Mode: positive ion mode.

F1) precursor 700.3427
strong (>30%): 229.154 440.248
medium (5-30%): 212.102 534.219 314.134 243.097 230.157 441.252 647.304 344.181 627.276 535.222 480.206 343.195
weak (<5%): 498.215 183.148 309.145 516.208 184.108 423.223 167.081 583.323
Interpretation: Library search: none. No confident formula. Eluted at 5.5 min.

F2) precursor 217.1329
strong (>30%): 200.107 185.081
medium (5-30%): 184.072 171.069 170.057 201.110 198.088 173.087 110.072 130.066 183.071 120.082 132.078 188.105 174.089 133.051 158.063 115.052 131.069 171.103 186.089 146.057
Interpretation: Tentative composition C13H17N2O+. The call may need more than this one scan. Some main peaks are unassigned, so the spectrum may be mixed. Eluted at 3.1 min.

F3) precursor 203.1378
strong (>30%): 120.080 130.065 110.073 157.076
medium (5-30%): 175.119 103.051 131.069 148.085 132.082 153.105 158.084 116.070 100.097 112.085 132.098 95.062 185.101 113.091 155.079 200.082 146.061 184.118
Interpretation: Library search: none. No confident formula. Small ions: 116.070 C5H10NO2+. Eluted at 2.1 min.

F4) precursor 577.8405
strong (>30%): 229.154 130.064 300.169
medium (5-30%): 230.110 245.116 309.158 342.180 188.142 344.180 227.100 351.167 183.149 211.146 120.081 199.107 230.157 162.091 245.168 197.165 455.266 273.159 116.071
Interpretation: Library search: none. No confident formula. Small ions: 130.064 C9H8N+, 120.081 C8H10N+, 116.071 C5H10NO2+. Often a marker: 130.064 (indole methylene), 120.081 (phenylalanine immonium); isomers are possible. Eluted at 5.7 min.

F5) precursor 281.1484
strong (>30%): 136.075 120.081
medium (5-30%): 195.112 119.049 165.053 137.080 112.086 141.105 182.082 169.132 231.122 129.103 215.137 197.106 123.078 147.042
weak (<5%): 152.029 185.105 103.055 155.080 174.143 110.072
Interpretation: Main product ions: 215.137 C10H19N2O3+, 195.112 C10H15N2O2+, 169.132 C9H17N2O+, 136.075 C8H10NO+, 120.081 C8H10N+, 119.049 C8H7O+. C14H21N2O4+; most likely C14H20N2O4 as [M+H]+. No structure assigned. (p = 0.92). Eluted at 2.6 min.
Possible structures for C14H20N2O4 [M+H]+ (probability): 2-(5-aminopentanoylamino)-3-(4-hydroxyphenyl)propanoic acid, NCCCCC(=O)NC(Cc1ccc(O)cc1)C(=O)O (8%); Val-Tyr, CC(C)C(N)C(=O)NC(Cc1ccc(O)cc1)C(=O)O (7%); something else (85%)

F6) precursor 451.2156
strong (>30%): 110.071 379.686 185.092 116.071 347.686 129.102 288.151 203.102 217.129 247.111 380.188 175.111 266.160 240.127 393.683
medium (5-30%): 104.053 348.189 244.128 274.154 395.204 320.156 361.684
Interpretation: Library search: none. No confident formula. Small ions: 129.102 C6H13N2O+, 116.071 C5H10NO2+. Eluted at 3.8 min.

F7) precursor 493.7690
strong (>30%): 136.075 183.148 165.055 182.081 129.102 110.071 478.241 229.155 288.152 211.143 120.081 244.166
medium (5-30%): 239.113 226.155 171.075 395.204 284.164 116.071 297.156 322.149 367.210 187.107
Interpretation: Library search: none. No confident formula. Small ions: 171.075 C7H11N2O3+, 120.081 C8H10N+, 116.071 C5H10NO2+. Often a marker: 120.081 (phenylalanine immonium); isomers are possible. Eluted at 4.2 min.

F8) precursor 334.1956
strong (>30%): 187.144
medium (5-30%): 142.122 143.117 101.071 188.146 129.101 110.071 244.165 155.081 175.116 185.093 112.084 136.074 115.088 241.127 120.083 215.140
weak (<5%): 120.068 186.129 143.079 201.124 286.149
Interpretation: Assigned ions: 187.144 C9H19N2O2+, 142.122 C8H16NO+. C14H28N3O6+; most likely C14H27N3O6 as [M+H]+. No structure assigned. (p = 0.90). Eluted at 2.2 min.

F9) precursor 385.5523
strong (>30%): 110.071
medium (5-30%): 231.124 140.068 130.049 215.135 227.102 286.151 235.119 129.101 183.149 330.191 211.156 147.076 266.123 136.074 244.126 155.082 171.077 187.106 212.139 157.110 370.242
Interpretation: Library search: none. No confident formula. Small ions: 147.076 C5H11N2O3+, 130.049 C5H8NO3+. Eluted at 3.0 min.

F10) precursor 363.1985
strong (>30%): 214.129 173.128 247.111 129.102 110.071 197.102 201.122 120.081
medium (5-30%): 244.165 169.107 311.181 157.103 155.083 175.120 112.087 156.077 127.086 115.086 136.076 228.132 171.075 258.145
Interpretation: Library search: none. No confident formula. Small ions: 136.076 C8H10NO+, 129.102 C6H13N2O+, 120.081 C8H10N+, 115.086 C5H11N2O+, 110.071 C5H8N3+. Often a marker: 136.076 (tyrosine immonium), 120.081 (phenylalanine immonium), 110.071 (histidine immonium); isomers are possible. Eluted at 3.5 min.

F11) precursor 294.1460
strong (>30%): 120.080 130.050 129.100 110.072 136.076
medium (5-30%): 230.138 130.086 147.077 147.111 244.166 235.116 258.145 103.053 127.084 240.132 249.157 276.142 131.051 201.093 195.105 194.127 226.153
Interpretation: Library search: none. No confident formula. Small ions: 136.076 C8H10NO+, 130.086 C6H12NO2+, 130.050 C5H8NO3+, 120.080 C8H10N+. Often a marker: 136.076 (tyrosine immonium), 120.080 (phenylalanine immonium); isomers are possible. Eluted at 1.9 min.

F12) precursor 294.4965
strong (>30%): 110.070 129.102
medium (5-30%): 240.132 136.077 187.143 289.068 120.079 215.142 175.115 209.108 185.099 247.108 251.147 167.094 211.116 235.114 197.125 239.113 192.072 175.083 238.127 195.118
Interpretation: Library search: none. No confident formula. Eluted at 3.1 min.

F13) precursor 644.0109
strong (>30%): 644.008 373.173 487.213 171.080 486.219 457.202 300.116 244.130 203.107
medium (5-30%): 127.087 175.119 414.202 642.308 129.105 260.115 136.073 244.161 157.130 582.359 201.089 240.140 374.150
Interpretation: Assigned ions: 171.080 C12H11O+, 127.087 C6H11N2O+. Tentative composition C23H19BrN9O5S2+. Eluted at 2.1 min.

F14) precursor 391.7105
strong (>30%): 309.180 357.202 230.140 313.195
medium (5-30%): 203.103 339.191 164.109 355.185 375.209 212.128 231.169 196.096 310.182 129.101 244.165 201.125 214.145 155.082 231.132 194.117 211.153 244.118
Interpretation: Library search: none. No confident formula. Eluted at 3.2 min.

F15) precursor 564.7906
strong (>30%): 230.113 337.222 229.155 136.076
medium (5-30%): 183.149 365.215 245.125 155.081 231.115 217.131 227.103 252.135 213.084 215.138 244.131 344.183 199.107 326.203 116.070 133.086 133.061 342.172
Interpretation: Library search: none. No confident formula. Small ions: 136.076 C8H10NO+, 133.086 C6H13O3+, 116.070 C5H10NO2+. Often a marker: 136.076 (tyrosine immonium); isomers are possible. Eluted at 6.0 min.

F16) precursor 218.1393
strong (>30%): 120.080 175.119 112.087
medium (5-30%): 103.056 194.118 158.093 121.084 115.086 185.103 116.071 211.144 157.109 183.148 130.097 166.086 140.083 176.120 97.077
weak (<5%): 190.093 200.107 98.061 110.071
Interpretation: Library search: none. No confident formula. Small ions: 116.071 C5H10NO2+. Eluted at 4.1 min.

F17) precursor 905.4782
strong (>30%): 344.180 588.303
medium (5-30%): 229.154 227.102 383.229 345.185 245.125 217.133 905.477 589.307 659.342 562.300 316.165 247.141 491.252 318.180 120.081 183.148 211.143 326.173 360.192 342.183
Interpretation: Fragment formulas: 229.154 C11H21N2O3+, 217.133 C13H17N2O+. Tentatively CC(NC(=O)C(NC(=O)C(N)Cc1ccccc1)C(C)C)C(=O)N1CCCC1C(=O)NC(Cc1ccccc1)C(=O)N1CCCC1C(=O)NC(CCC(=O)O)C(=O)NC(C(=O)O)C(C)C or a related isomer (C46H64N8O11, [M+H]+). (p = 0.61). Eluted at 5.1 min.
Possible structures for C46H64N8O11 [M+H]+ (probability): CC(NC(=O)C(NC(=O)C(N)Cc1ccccc1)C(C)C)C(=O)N1CCCC1C(=O)NC(Cc1ccccc1)C(=O)N1CCCC1C(=O)NC(CCC(=O)O)C(=O)NC(C(=O)O)C(C)C (61%); something else (39%)

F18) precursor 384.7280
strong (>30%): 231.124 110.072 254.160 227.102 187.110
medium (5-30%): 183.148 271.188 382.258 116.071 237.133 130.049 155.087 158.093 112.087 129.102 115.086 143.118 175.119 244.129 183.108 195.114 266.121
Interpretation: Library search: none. No confident formula. Small ions: 143.118 C7H15N2O+, 130.049 C5H8NO3+, 129.102 C6H13N2O+, 116.071 C5H10NO2+, 115.086 C5H11N2O+. Eluted at 2.0 min.

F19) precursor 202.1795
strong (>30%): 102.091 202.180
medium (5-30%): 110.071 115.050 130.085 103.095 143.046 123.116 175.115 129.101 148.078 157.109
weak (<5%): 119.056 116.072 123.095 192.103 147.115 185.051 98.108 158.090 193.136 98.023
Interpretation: Fragments: 123.116 C9H15+, 102.091 C5H12NO+. C11H24NO2+; most likely C11H23NO2 as [M+H]+. No structure assigned. (p = 0.83). Eluted at 1.2 min.
Possible structures for C11H23NO2 [M+H]+ (probability): 4-Hydroxy-1-(2-hydroxyethyl)-2,2,6,6-tetramethylpiperidine, CC1(C)CC(O)CC(C)(C)N1CCO (10%); something else (90%)

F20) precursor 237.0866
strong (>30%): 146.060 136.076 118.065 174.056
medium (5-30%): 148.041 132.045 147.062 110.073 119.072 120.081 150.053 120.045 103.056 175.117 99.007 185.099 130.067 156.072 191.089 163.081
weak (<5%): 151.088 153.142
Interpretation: C11H13N2O4+; most likely C11H12N2O4 as [M+H]+. No structure assigned. A better scan would help confirm this. (p = 0.86). Eluted at 3.0 min.
Possible structures for C11H12N2O4 [M+H]+ (probability): Formylkynurenine, NC(CC(=O)c1ccccc1NC=O)C(=O)O (32%); 4-(2-aminophenyl)-2-formamido-4-oxobutanoic acid, Nc1ccccc1C(=O)CC(NC=O)C(=O)O (12%); something else (56%)

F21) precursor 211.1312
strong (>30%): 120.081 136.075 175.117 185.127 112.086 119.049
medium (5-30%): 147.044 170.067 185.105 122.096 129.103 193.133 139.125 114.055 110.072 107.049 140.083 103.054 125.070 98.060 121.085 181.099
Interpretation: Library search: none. No confident formula. Small ions: 112.086 C5H10N3+. Eluted at 3.8 min.

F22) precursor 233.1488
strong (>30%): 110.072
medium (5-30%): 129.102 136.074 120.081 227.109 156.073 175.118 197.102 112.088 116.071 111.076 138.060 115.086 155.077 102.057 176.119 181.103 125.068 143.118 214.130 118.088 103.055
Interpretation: Assigned ions: 129.102 C6H13N2O+, 120.081 C8H10N+. C10H21N2O4+; most likely C10H20N2O4 as [M+H]+. No structure assigned. (p = 0.80). Eluted at 1.6 min.

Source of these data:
Instrument: maXis
Medium: BHI liquid medium
Method: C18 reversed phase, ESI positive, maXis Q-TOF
Run type: medium control
Title: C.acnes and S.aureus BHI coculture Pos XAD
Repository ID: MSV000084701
